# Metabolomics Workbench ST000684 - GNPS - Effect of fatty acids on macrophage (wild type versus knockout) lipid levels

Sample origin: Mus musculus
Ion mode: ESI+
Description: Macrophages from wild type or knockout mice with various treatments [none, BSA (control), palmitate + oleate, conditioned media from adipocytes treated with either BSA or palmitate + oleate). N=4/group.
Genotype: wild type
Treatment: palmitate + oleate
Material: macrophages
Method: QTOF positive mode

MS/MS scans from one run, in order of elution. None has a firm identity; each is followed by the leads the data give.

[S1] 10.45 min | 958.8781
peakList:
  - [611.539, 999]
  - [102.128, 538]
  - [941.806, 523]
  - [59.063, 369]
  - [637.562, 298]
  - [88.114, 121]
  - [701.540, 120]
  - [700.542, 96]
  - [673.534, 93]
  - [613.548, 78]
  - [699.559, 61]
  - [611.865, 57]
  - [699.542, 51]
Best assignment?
Tentative composition C61H116NO6+.

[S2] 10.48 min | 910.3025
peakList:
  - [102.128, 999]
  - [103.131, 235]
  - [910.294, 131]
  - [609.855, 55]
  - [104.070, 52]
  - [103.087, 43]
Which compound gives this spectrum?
Small ions: 104.070 C4H10NO2+, 102.128 C6H16N+.

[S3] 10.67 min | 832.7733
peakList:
  - [575.504, 999, "C37H67O4+"]
  - [551.504, 536, "C35H67O4+"]
  - [577.519, 348, "C37H69O4+"]
  - [549.486, 105, "C35H65O4+"]
Which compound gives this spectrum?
Tentative composition C53H102NO5+.
